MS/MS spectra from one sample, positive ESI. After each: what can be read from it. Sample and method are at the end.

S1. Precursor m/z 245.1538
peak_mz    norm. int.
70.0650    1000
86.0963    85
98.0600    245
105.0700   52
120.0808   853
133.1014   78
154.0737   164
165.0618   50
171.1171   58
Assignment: By mass alone: 171.1171 C13H15+, 133.1014 C10H13+, 105.0700 C8H9+, 86.0963 C5H12N+, 70.0650 C4H8N+. Retention time: 478 s.

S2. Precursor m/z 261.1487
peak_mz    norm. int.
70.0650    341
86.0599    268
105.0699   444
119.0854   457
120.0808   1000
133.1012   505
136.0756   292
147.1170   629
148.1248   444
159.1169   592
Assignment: By mass alone: 159.1169 C12H15+, 147.1170 C11H15+, 133.1012 C10H13+, 119.0854 C9H11+, 105.0699 C8H9+, 86.0599 C4H8NO+, 70.0650 C4H8N+. Retention time: 469 s.

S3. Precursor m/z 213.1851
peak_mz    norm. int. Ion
55.0541    881        C4H7+ (loss of C9H18O2)
57.0697    332        C4H9+ (loss of C9H16O2)
67.0540    368        C5H7+ (loss of C8H18O2)
69.0696    365        C5H9+ (loss of C8H16O2)
79.0540    417        C6H7+ (loss of C7H18O2)
81.0696    1000       C6H9+ (loss of C7H16O2)
93.0697    337        C7H9+ (loss of C6H16O2)
95.0854    332        C7H11+ (loss of C6H14O2)
97.1010    224        C7H13+ (loss of C6H12O2)
107.0854   294        C8H11+ (loss of C5H14O2)
Assignment: C13H25O2+; most likely C13H24O2 as [M+H]+. No structure assigned. Confidence 0.84. Retention time: 496 s.

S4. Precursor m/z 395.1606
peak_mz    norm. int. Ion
208.0637   699        C13H8N2O+•
226.0749   178
235.0505   158
236.0587   770        C14H8N2O2+•
240.0540   101
245.0704   80         C16H9N2O+ (loss of C6H14O4)
253.0614   1000       C14H9N2O3+ (loss of C8H14O2)
254.0690   709        C14H10N2O3+•
263.0821   177        C16H11N2O2+ (loss of C6H12O3)
395.1615   432        C22H23N2O5+ (precursor)
Assignment: Best ion formula, uncertain: C22H23N2O5+. Confidence 0.61. Retention time: 503 s.
Ranked candidates for C22H22N2O5 [M+H]+: CC(C)=CCCC(C(=O)O)C(O)c1cccc2nc3c(C(=O)O)cccc3nc12 (in silico) (0.10) | something else (0.90)

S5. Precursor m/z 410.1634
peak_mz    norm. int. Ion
84.0448    205        C4H6NO+
121.1020   299        C9H13+
123.1177   619        C9H15+
130.0508   1000       C5H8NO3+
201.1288   253
228.0344   177
229.1247   446        C12H21O2S+ (loss of C8H7NO4)
233.1019   250        C10H17O6+ (loss of C10H11NS)
235.1176   210        C10H19O6+ (loss of C10H9NS)
247.1350   205        C18H17N+•
Assignment: Best ion formula, uncertain: C20H28NO6S+. Likely class: Carboxylic acids and derivatives. Confidence 0.79. Retention time: 490 s.

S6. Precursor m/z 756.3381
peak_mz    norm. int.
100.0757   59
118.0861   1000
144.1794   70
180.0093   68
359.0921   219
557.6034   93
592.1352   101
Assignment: By mass alone: 118.0861 C5H12NO2+, 100.0757 C5H10NO+. Retention time: 490 s.

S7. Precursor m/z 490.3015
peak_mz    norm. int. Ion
79.0538    68         C6H7+
81.0695    121        C6H9+
97.1009    110        C7H13+
107.0852   159        C8H11+
125.0958   432        C8H13O+
131.0701   90         C6H11O3+
165.0908   98         C10H13O2+
183.1017   73         C10H15O3+
255.1591   1000       C14H23O4+
325.2014   116        C18H29O5+ (loss of C6H15NO4)
Assignment: C24H44NO9+; most likely C24H40O9 as [M+NH4]+. No structure assigned. Confidence 0.71. Retention time: 475 s.

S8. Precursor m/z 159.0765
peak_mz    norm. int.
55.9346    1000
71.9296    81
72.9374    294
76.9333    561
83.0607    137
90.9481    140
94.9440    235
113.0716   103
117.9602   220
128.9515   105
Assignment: Best ion formula, uncertain: C6H11N2O3+. Some main peaks are unassigned, so the spectrum may be mixed. Retention time: 490 s.

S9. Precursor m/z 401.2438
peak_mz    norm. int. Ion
84.0805    1000       C5H10N+
109.1012   66         C8H13+
126.0913   534        C7H12NO+
165.0371   53
173.9622   67
229.1472   124
271.8338   56
278.7707   56
286.9825   60
382.7290   60
Assignment: Best ion formula, uncertain: C23H33N2O4+. Confidence 0.76. Retention time: 494 s.
Ranked candidates for C23H32N2O4 [M+H]+: COc1ccc(OC2CCN(C(C)=O)CC2)c(C(=O)NCCC2=CCCCC2)c1 (0.26) | something else (0.74)

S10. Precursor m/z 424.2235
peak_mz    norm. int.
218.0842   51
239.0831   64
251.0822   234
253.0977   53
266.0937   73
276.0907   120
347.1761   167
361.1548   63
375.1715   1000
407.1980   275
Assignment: Composition C24H30N3O4+; not identified further. Retention time: 479 s.

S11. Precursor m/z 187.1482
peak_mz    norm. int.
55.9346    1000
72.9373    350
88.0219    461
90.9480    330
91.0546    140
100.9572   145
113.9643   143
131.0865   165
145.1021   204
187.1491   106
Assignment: Precursor loses C3H6 to 145.1021, C4H8 to 131.0865. By mass alone: 91.0546 C7H7+. Retention time: 493 s.

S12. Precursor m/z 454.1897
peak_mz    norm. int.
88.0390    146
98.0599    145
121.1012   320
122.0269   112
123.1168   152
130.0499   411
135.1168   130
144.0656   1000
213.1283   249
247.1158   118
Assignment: By mass alone: 144.0656 C6H10NO3+, 135.1168 C10H15+, 130.0499 C5H8NO3+, 123.1168 C9H15+, 121.1012 C9H13+, 98.0599 C5H8NO+, 88.0390 C3H6NO2+. Retention time: 487 s.

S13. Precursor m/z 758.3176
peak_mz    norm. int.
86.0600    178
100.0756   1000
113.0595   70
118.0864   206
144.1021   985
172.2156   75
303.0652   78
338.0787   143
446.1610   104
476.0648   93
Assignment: Formula candidates: C42H48NO12+ (score 0.60, explains 84%). Top candidate: [M+H]+ of C42H47NO12. Under C42H48NO12+: assigned ions: 446.1610 C26H24NO6+, 303.0652 C19H11O4+, 144.1021 C7H14NO2+, 118.0864 C5H12NO2+, 113.0595 C6H9O2+, 100.0756 C5H10NO+, 86.0600 C4H8NO+. Retention time: 482 s.

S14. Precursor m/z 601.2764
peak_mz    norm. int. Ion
251.0815   129        C15H11N2O2+
333.1595   49         C21H21N2O2+
351.1335   87         C20H19N2O4+
357.1584   79
361.1913   143        C23H25N2O2+
375.1696   110        C23H23N2O3+
389.1861   831        C24H25N2O3+
407.1963   71         C24H27N2O4+ (loss of C7H14O6)
421.2124   1000       C25H29N2O4+ (loss of C6H12O6)
439.2231   186        C25H31N2O5+ (loss of C6H10O5)
Assignment: C31H41N2O10+; most likely C31H40N2O10 as [M+H]+. No structure assigned. Likely class: Diazanaphthalenes. Confidence 0.85. Retention time: 480 s.

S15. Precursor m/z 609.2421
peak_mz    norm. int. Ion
76.1097    56
118.0861   132        C5H12NO2+
169.0469   56         C6H10NaO4+
185.0428   74         C6H10NaO5+
290.0668   417        C14H12NO6+
343.1716   111
447.1961   61
538.4490   55
542.6586   56
609.2434   1000       C30H38N2NaO10+ (precursor)
Assignment: C30H38N2NaO10+; most likely C30H38N2O10 as [M+Na]+. No structure assigned. Another ion of the same compound would help confirm this. Confidence 0.75. Retention time: 466 s.

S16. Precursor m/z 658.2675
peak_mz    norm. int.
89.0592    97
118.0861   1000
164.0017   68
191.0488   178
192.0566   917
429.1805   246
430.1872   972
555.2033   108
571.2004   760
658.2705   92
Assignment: By mass alone: 118.0861 C5H12NO2+, 89.0592 C4H9O2+. Retention time: 471 s.

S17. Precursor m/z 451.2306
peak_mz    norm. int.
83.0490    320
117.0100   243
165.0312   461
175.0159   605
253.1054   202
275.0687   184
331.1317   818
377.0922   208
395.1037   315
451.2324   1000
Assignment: By mass alone: 83.0490 C5H7O+. Retention time: 484 s.

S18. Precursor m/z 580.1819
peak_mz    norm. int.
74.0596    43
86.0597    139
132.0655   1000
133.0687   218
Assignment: Formula candidates: C30H30NO11+ (score 0.61, explains 68%). Under C30H30NO11+: fragment formulas: 132.0655 C5H10NO3+, 86.0597 C4H8NO+, 74.0596 C3H8NO+. Retention time: 467 s.

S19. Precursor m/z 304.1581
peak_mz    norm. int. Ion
60.0442    273        C2H6NO+
61.0105    268        C2H5S+
78.0369    302        C2H8NS+
81.0697    132        C6H9+
86.0598    281        C4H8NO+
93.0697    149        C7H9+
103.0210   781        C4H7OS+
111.0802   164        C7H11O+ (loss of C7H15NO3S)
120.0476   1000       C4H10NOS+ (loss of C10H16O3)
121.1011   241        C9H13+ (loss of C5H13NO4S)
Assignment: C14H26NO4S+; most likely C14H25NO4S as [M+H]+. No structure assigned. Confidence 0.81. Retention time: 496 s.

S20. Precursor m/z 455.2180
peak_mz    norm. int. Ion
208.0632   315        C13H8N2O+•
236.0582   598        C14H8N2O2+•
237.0661   196        C14H9N2O2+
253.0608   240        C14H9N2O3+
267.0763   168        C15H11N2O3+ (loss of C10H20O3)
268.0843   1000       C15H12N2O3+•
345.1595   264        C22H21N2O2+ (loss of C3H10O4)
359.1753   153        C23H23N2O2+ (loss of C2H8O4)
405.1811   359        C24H25N2O4+ (loss of CH6O2)
455.2172   198        C25H31N2O6+ (precursor)
Assignment: [M+H]+ of C25H30N2O6; a weak lead is Streptophenazine J, COC(=O)c1cccc2nc3c(C(O)C(CCCC(C)C(C)O)C(=O)OC)cccc3nc12 or something close to it. Likely class: Diazanaphthalenes. Confidence 0.51. Retention time: 499 s.

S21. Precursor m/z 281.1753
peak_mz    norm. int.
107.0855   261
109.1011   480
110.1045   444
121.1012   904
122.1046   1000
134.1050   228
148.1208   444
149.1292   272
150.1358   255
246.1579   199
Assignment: Best ion formula, uncertain: C16H25O4+. Some main peaks are unassigned, so the spectrum may be mixed. Retention time: 477 s.

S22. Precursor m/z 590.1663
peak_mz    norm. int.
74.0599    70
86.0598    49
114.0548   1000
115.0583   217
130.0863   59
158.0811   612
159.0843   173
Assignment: Formula candidates: C31H28NO11+ (score 0.62, explains 65%). Under C31H28NO11+: fragment formulas: 158.0811 C7H12NO3+, 130.0863 C6H12NO2+, 114.0548 C5H8NO2+, 86.0598 C4H8NO+, 74.0599 C3H8NO+. Retention time: 467 s.

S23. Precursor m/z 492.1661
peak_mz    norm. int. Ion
86.0597    304        C4H8NO+
102.0546   314        C4H8NO2+
329.0812   414        C21H13O4+ (loss of C6H13NO4)
341.0810   310        C22H13O4+ (loss of C5H13NO4)
345.0759   632        C21H13O5+ (loss of C6H13NO3)
357.0758   423        C22H13O5+ (loss of C5H13NO3)
359.0914   603        C22H15O5+ (loss of C5H11NO3)
371.0916   723        C23H15O5+ (loss of C4H11NO3)
389.1026   1000       C23H17O6+ (loss of C4H9NO2)
415.1185   561        C25H19O6+ (loss of C2H7NO2)
Assignment: C27H26NO8+; most likely C27H25NO8 as [M+H]+. No structure assigned. Likely class: Angucyclines. Confidence 0.83. Retention time: 484 s.
Ranked candidates for C27H25NO8 [M+H]+: N-acetyl-N-demethylmayamycin, CC(=O)NC1CC(c2c(O)c3c(c4c(O)cc(C)cc24)C(=O)c2cccc(O)c2C3=O)OC(C)C1O (0.38) | CC(=O)OC1C(N)CC(c2c(O)c3c(c4c(O)cc(C)cc24)C(=O)c2cccc(O)c2C3=O)OC1C (in silico) (0.03) | something else (0.59)

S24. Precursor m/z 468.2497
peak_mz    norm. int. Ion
251.0816   73         C15H11N2O2+
276.0899   68
310.1189   87         C17H16N3O3+ (loss of C9H18O2)
347.1753   158        C22H23N2O2+ (loss of C4H11NO3)
375.1703   1000       C23H23N2O3+ (loss of C3H11NO2)
407.1968   242        C24H27N2O4+ (loss of C2H7NO)
468.2491   51         C26H34N3O5+ (precursor)
Assignment: C26H34N3O5+; most likely C26H33N3O5 as [M+H]+. No structure assigned. Confidence 0.72. Retention time: 481 s.

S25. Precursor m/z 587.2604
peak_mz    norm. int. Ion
268.0842   213        C15H12N2O3+•
333.1594   203        C21H21N2O2+
347.1749   260        C22H23N2O2+
373.1539   186
375.1699   424        C23H23N2O3+
391.1645   250        C23H23N2O4+ (loss of C7H16O6)
407.1967   198        C24H27N2O4+ (loss of C6H12O6)
423.1912   380        C24H27N2O5+ (loss of C6H12O5)
425.2068   1000       C24H29N2O5+ (loss of C6H10O5)
441.2018   407        C24H29N2O6+ (loss of C6H10O4)
Assignment: C30H39N2O10+; most likely C30H38N2O10 as [M+H]+. No structure assigned. Confidence 0.80. Retention time: 466 s.

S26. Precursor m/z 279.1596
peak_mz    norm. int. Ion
67.0540    276        C5H7+
81.0697    276        C6H9+ (loss of C10H14O4)
95.0490    718        C6H7O+ (loss of C10H16O3)
95.0853    288        C7H11+ (loss of C9H12O4)
107.0855   167        C8H11+ (loss of C8H12O4)
109.1011   619        C8H13+ (loss of C8H10O4)
121.1012   263        C9H13+ (loss of C7H10O4)
123.1168   549        C9H15+ (loss of C7H8O4)
149.0233   186        C8H5O3+ (loss of C8H18O)
219.0574   1000
Assignment: C16H23O4+; most likely C16H22O4 as [M+H]+. No structure assigned. Confidence 0.84. Retention time: 486 s.

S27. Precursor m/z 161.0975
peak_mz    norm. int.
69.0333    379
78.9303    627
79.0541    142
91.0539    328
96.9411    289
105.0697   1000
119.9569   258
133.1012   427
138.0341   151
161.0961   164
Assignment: By mass alone: 133.1012 C10H13+, 105.0697 C8H9+, 91.0539 C7H7+, 79.0541 C6H7+, 69.0333 C4H5O+. Retention time: 466 s.

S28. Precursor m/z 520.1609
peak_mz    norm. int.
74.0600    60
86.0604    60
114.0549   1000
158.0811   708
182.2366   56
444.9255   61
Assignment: Formula candidates: C28H26NO9+ (score 0.78, explains 83%). Under C28H26NO9+: peaks explained: 158.0811 C7H12NO3+, 114.0549 C5H8NO2+, 86.0604 C4H8NO+, 74.0600 C3H8NO+. Retention time: 487 s.

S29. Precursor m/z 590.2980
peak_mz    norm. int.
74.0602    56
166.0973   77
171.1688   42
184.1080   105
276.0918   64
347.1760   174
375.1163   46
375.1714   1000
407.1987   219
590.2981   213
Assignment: By mass alone: 166.0973 C8H12N3O+, 74.0602 C3H8NO+. Formula candidates: C32H40N5O6+ (score 0.09, explains 82%). Retention time: 484 s.

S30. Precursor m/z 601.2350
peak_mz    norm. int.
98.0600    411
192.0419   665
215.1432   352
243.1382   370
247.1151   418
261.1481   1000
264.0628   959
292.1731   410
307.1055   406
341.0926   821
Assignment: By mass alone: 98.0600 C5H8NO+. Retention time: 491 s.

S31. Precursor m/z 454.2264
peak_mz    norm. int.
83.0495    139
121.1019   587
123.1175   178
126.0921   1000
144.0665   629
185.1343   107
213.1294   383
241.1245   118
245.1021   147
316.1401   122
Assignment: By mass alone: 83.0495 C5H7O+. Retention time: 481 s.

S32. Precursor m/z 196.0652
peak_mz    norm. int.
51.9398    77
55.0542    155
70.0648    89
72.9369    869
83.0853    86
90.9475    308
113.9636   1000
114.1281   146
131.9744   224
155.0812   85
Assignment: By mass alone: 70.0648 C4H8N+, 55.0542 C4H7+. Retention time: 503 s.

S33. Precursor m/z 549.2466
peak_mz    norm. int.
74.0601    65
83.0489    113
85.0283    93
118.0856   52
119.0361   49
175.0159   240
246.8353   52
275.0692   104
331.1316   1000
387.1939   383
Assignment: Precursor loses C6H10O5 to 387.1939. By mass alone: 85.0283 C4H5O2+, 83.0489 C5H7O+, 74.0601 C3H8NO+. Retention time: 476 s.

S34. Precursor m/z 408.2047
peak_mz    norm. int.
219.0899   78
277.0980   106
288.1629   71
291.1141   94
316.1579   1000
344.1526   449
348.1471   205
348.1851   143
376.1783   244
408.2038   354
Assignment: Precursor loses CH4O to 376.1783. Formula candidates: C20H31N3O4P+ (score 0.17, explains 87%). Retention time: 471 s.

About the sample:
Organism or sample type: Amycolatopsis japonicum
Mass spectrometer: Orbitrap ID-X
Preparation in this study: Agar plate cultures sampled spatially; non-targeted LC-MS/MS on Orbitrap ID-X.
Sample: setting: agar plate; genotype: EDDS gene deletion mutant
Data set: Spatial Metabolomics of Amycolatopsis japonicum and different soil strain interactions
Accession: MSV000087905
